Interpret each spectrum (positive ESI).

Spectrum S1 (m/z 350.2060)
315.1946 4
287.2002 4
269.1895 5
267.1737 8
209.1327 7 C16H17+
191.1175 4 C11H15N2O+
185.1288 25 C9H17N2O2+
166.0863 16 C9H12NO2+
158.1373 10
157.1336 95 C8H17N2O+
126.0221 4
120.0809 27 C8H10N+
95.0856 5 C7H11+
87.0997 6
86.0965 100 C5H12N+
81.0700 5 C6H9+
72.0811 9 C4H10N+
70.0654 12 C4H8N+
Call: C18H28N3O4+; most likely C18H27N3O4 as [M+H]+. No structure assigned. Estimated probability 0.97. Observed at 2.5 min.
Chance of each structure for C18H27N3O4 [M+H]+: Ala-Ile-Phe, CCC(C)C(NC(=O)C(C)N)C(=O)NC(Cc1ccccc1)C(=O)O (0.08) | Leu-Ala-Phe, CC(C)CC(N)C(=O)NC(C)C(=O)NC(Cc1ccccc1)C(=O)O (0.05) | other (0.87)

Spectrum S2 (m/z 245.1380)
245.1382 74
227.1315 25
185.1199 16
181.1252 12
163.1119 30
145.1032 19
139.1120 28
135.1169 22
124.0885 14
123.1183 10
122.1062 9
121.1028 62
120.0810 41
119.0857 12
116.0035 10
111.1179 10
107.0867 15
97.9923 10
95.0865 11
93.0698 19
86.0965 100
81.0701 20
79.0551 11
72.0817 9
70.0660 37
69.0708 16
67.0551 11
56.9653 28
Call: By mass alone: 135.1169 C10H15+, 120.0810 C8H10N+, 119.0857 C9H11+, 111.1179 C8H15+, 107.0867 C8H11+, 95.0865 C7H11+, 93.0698 C7H9+, 86.0965 C5H12N+, 81.0701 C6H9+, 79.0551 C6H7+, 72.0817 C4H10N+, 70.0660 C4H8N+, 69.0708 C5H9+, 67.0551 C5H7+. Commonly read as 120.0810 (phenylalanine immonium), 86.0965 (leucine or isoleucine immonium), 70.0660 (proline immonium), though other structures fit. No confident formula. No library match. Observed at 2.5 min.

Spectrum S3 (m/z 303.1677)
287.2049 5
257.1283 4 C15H17N2O2+
181.1055 13
180.1020 100 C10H14NO2+
179.1067 8 C11H15O2+
164.0705 14 C9H10NO2+
151.1139 6
146.0272 5
136.0777 5
126.0221 8
124.0759 25 C7H10NO+
120.0809 5 C8H10N+
107.0868 4
86.0965 13 C5H12N+
70.0654 5 C4H8N+
Call: Best ion formula, uncertain: C17H23N2O3+. Estimated probability 0.53. Observed at 2.5 min.

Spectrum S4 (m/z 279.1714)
263.1681 8
261.1482 19
245.1411 7
243.1416 16
221.1207 15
215.1428 13
203.1069 15 C13H15O2+
199.1512 7
181.1057 13
180.1020 70 C10H14NO2+
161.0984 8
159.1166 19 C12H15+
157.1012 17 C12H13+
149.0238 12 C8H5O3+
132.1036 9
131.0704 34 C6H11O3+
124.0775 7
121.0844 10
120.0809 100 C8H10N+
116.0720 7
86.0965 44 C5H12N+
84.0808 10 C5H10N+
81.0701 9 C6H9+
77.0235 10 C2H5O3+
72.0810 72 C4H10N+
70.0654 16 C4H8N+
69.0707 7 C5H9+
55.0547 28 C4H7+
Call: Best ion formula, uncertain: C15H23N2O3+. Estimated probability 0.54. Observed at 2.5 min.
Chance of each structure for C15H22N2O3 [M+H]+: COC(=O)C(Cc1ccccc1)NC(=O)C(N)C(C)C (0.15) | other (0.85)

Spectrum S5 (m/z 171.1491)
171.1491 100 C9H19N2O+ (precursor)
150.0143 43
148.9771 31
132.0056 10
130.9666 12
125.9627 6
125.0975 4
122.0193 26
109.1012 22 C8H13+
107.9516 5
93.0703 4 C7H9+
89.0709 86 C3H9N2O+
86.0965 21 C5H12N+
83.0856 17 C6H11+
81.0706 4 C6H9+
72.0446 59 C3H6NO+
70.0659 5 C4H8N+
67.0545 16 C5H7+
55.0547 9 C4H7+
Call: [M+H]+ of C9H18N2O; best candidate, uncertain: 3-Cyclohexyl-1,1-dimethylurea, CN(C)C(=O)NC1CCCCC1. Estimated probability 0.61. Observed at 2.5 min.
Chance of each structure for C9H18N2O [M+H]+: 3-Cyclohexyl-1,1-dimethylurea, CN(C)C(=O)NC1CCCCC1 (0.61) | other (0.39)

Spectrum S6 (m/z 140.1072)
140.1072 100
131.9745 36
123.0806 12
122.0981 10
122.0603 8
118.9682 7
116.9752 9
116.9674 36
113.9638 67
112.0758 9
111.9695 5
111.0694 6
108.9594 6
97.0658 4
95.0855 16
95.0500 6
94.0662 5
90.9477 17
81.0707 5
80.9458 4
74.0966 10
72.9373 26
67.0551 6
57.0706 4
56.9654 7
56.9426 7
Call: Best ion formula, uncertain: C8H14NO+. Observed at 2.5 min.

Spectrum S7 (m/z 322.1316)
322.1301 5 C13H24NO6S+ (precursor)
304.1202 21 C13H22NO5S+
182.0812 8 C9H12NO3+
180.1104 13
179.1067 100 C11H15O2+
164.0705 9 C9H10NO2+
160.0791 7 C7H14NOS+
152.1153 10
151.1118 91 C10H15O+
133.1013 17 C10H13+
126.0221 31 C2H8NO3S+
124.0761 5 C7H10NO+
123.1169 8 C9H15+
123.0806 4 C8H11O+
120.0810 4 C8H10N+
109.1013 5 C8H13+
107.0856 19 C8H11+
93.0699 6 C7H9+
86.0965 15 C5H12N+
81.0701 5 C6H9+
72.0811 5 C4H10N+
70.0654 12 C4H8N+
Call: Best ion formula, uncertain: C13H24NO6S+. Estimated probability 0.73. Observed at 2.5 min.

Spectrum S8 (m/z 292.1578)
292.1571 28 C13H26NO4S+ (precursor)
167.1431 12 C11H19O+
149.1325 15 C11H17+
126.0221 100 C2H8NO3S+
121.1013 8 C9H13+
111.0805 6 C7H11O+
109.1012 5 C8H13+
107.0855 8 C8H11+
95.0854 6 C7H11+
93.0699 10 C7H9+
86.0965 8 C5H12N+
83.0856 12 C6H11+
81.0700 7 C6H9+
70.0654 6 C4H8N+
69.0702 8 C5H9+
Call: Tentatively the lipid FA 11:1 amide of taurine (C13H25NO4S, [M+H]+). Estimated probability 0.78. Observed at 2.5 min.

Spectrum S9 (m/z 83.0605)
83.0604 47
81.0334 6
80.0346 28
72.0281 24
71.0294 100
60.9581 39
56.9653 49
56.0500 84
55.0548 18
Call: Composition C4H7N2+; not identified further. A better scan would help confirm this. Much of the strong signal is not assigned to this ion. Observed at 2.5 min.

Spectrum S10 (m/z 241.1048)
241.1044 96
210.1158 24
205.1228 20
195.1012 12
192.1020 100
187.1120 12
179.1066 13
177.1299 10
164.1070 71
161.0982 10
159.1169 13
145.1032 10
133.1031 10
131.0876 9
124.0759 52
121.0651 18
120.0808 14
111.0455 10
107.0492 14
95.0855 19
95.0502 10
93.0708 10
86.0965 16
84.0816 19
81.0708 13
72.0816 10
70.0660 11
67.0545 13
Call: By mass alone: 120.0808 C8H10N+, 95.0855 C7H11+, 86.0965 C5H12N+, 81.0708 C6H9+, 72.0816 C4H10N+, 67.0545 C5H7+. Commonly read as 86.0965 (leucine or isoleucine immonium), though other structures fit. No confident formula. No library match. Observed at 2.6 min.

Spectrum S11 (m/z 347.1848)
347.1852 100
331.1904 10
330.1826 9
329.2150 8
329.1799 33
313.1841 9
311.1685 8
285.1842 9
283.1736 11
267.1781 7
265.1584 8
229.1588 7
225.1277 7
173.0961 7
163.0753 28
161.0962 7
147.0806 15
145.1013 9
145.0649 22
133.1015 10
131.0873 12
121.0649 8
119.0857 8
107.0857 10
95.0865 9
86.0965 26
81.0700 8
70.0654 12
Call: By mass alone: 145.1013 C11H13+, 133.1015 C10H13+, 119.0857 C9H11+, 107.0857 C8H11+, 95.0865 C7H11+, 86.0965 C5H12N+, 81.0700 C6H9+, 70.0654 C4H8N+. Commonly read as 86.0965 (leucine or isoleucine immonium), 70.0654 (proline immonium), though other structures fit. No confident formula. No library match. Observed at 2.6 min.

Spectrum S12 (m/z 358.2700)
245.1855 5 C12H25N2O3+
227.1753 15 C12H23N2O2+
200.1842 6
199.1807 43 C11H23N2O+
87.0997 6
86.0965 100 C5H12N+
Call: C18H36N3O4+; most likely C18H35N3O4 as [M+H]+. No structure assigned. Estimated probability 0.99. Observed at 2.6 min.
Chance of each structure for C18H35N3O4 [M+H]+: Leu-leu-leu, CC(C)CC(N)C(=O)NC(CC(C)C)C(=O)NC(CC(C)C)C(=O)O (0.15) | Ile-Ile-Ile, CCC(C)C(N)C(=O)NC(C(=O)NC(C(=O)O)C(C)CC)C(C)CC (0.04) | other (0.81)

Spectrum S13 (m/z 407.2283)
372.1842 13
287.1959 18 C14H27N2O4+
277.1588 6
276.1384 5 C19H18NO+
249.1594 29 C14H21N2O2+
249.1233 6 C13H17N2O3+
247.1687 10 C16H23O2+
245.1858 6 C12H25N2O3+
243.1336 5 C11H19N2O4+
166.0885 4
165.1021 7 C9H13N2O+
163.1139 6
136.0759 50 C8H10NO+
132.1021 7 C6H14NO2+
128.1071 40 C7H14NO+
126.0236 6
121.0842 4
120.0809 52 C8H10N+
116.0709 4 C5H10NO2+
86.0965 100 C5H12N+
72.0810 10 C4H10N+
70.0654 13 C4H8N+
69.0702 4 C5H9+
Call: Tentatively Leu-Gln-Phe, CC(C)CC(N)C(=O)NC(CCC(N)=O)C(=O)NC(Cc1ccccc1)C(=O)O or a related isomer (C20H30N4O5, [M+H]+). A better scan would help confirm this. Estimated probability 0.51. Observed at 2.6 min.
Chance of each structure for C20H30N4O5 [M+H]+: Ile-Gln-Phe, CCC(C)C(N)C(=O)NC(CCC(N)=O)C(=O)NC(Cc1ccccc1)C(=O)O (0.29) | Leu-Gln-Phe, CC(C)CC(N)C(=O)NC(CCC(N)=O)C(=O)NC(Cc1ccccc1)C(=O)O (0.09) | other (0.62)

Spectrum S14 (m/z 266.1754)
248.1694 6
235.1522 17
234.1487 100 C14H20NO2+
234.1274 6
216.1416 13
211.1146 6
204.1413 8
202.1103 6
192.1413 10
176.1071 14 C11H14NO+
148.0775 9
139.0503 29
136.0775 6
123.1169 12 C9H15+
120.0822 8
119.0865 5 C9H11+
109.1019 4 C8H13+
107.0868 7
105.0706 4 C8H9+
95.0865 7 C7H11+
86.0974 12 C5H12N+
84.0817 9 C5H10N+
81.0700 13 C6H9+
72.0816 6 C4H10N+
70.0659 7 C4H8N+
69.0702 10 C5H9+
56.9654 5
Call: C15H24NO3+; most likely C15H23NO3 as [M+H]+. No structure assigned. Estimated probability 0.90. Observed at 2.6 min.

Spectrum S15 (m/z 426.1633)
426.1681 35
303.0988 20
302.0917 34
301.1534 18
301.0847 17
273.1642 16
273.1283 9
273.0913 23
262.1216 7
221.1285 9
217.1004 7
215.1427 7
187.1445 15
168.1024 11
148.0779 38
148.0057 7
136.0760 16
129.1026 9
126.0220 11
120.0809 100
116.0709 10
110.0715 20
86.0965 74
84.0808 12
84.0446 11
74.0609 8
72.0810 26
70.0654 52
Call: By mass alone: 120.0809 C8H10N+, 116.0709 C5H10NO2+, 86.0965 C5H12N+, 84.0808 C5H10N+, 84.0446 C4H6NO+, 74.0609 C3H8NO+, 72.0810 C4H10N+, 70.0654 C4H8N+. Commonly read as 120.0809 (phenylalanine immonium), 70.0654 (proline immonium), though other structures fit. No confident formula. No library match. Observed at 2.6 min.

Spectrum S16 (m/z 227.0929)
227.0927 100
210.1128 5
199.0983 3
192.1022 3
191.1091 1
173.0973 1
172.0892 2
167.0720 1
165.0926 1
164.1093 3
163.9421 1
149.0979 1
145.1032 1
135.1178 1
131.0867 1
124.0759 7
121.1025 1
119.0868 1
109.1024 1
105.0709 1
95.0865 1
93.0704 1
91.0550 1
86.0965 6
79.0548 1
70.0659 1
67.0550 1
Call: Mass differences fit CO to 199.0983, C2H4O2 to 167.0720. By mass alone: 105.0709 C8H9+, 95.0865 C7H11+, 93.0704 C7H9+, 91.0550 C7H7+, 86.0965 C5H12N+, 79.0548 C6H7+, 70.0659 C4H8N+, 67.0550 C5H7+. Commonly read as 86.0965 (leucine or isoleucine immonium), 70.0659 (proline immonium), though other structures fit. No confident formula. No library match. Observed at 2.6 min.

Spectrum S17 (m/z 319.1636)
319.1650 82 C17H23N2O4+ (precursor)
303.2000 16
302.1595 21
301.1535 82 C17H21N2O3+
283.1474 8
283.1115 9
273.1599 10 C16H21N2O2+
259.1440 20 C15H19N2O2+
257.1647 28 C16H21N2O+
241.0971 12 C14H13N2O2+
231.1492 12 C14H19N2O+
197.1009 10
196.0970 100 C10H14NO3+
195.0887 40 C10H13NO3+•
194.0814 78 C10H12NO3+
180.1047 12
178.0864 15 C10H12NO2+
166.0862 44 C9H12NO2+
152.0707 48 C8H10NO2+
150.0934 26
136.0759 31 C8H10NO+
130.0654 10 C9H8N+
126.0236 9
124.0759 50 C7H10NO+
120.0810 9 C8H10N+
108.0808 20 C7H10N+
86.0964 18 C5H12N+
70.0654 13 C4H8N+
Call: Best ion formula, uncertain: C17H23N2O4+. A better scan would help confirm this. Estimated probability 0.89. Observed at 2.7 min.

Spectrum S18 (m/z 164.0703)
164.0704 27 C9H10NO2+ (precursor)
142.9669 6
139.9825 5
137.0795 12
136.0759 100 C8H10NO+
120.0809 17 C8H10N+
91.0543 5 C7H7+
Call: Tentatively Tyrosine, NC(Cc1ccc(O)cc1)C(=O)O or a related isomer (C9H11NO3, [M+H-H2O]+). Estimated probability 0.58. Observed at 2.7 min.
Chance of each structure for C9H11NO3 [M+H-H2O]+: Tyrosine, NC(Cc1ccc(O)cc1)C(=O)O (0.07) | 3-Hydroxyphenylalanine, NC(Cc1cccc(O)c1)C(=O)O (0.03) | other (0.90)

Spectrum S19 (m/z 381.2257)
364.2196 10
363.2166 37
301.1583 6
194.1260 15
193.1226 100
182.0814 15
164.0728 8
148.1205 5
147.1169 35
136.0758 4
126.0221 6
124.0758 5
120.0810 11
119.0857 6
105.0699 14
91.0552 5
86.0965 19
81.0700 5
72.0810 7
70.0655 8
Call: Mass differences fit H2O to 363.2166. By mass alone: 147.1169 C11H15+, 120.0810 C8H10N+, 119.0857 C9H11+, 105.0699 C8H9+, 91.0552 C7H7+, 86.0965 C5H12N+, 72.0810 C4H10N+, 70.0655 C4H8N+. Commonly read as 86.0965 (leucine or isoleucine immonium), though other structures fit. No confident formula. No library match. Observed at 2.7 min.

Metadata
Sample origin: Mus musculus
Instrument: Q-Exactive
Preparation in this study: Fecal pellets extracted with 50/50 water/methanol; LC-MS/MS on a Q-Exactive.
This injection: treatment: intermittent hypoxia (IHH); latitude and longitude as deposited: 32.84 N, 117.26 W; time: collection 3; cage: 10; setting: In chamber; extract: 50/50 water/methanol; material: feces; dose: 4 weeks; genotype: LDLR knockout; medium: high-fat diet
Study: Mouse Fecal Metabolites
Repository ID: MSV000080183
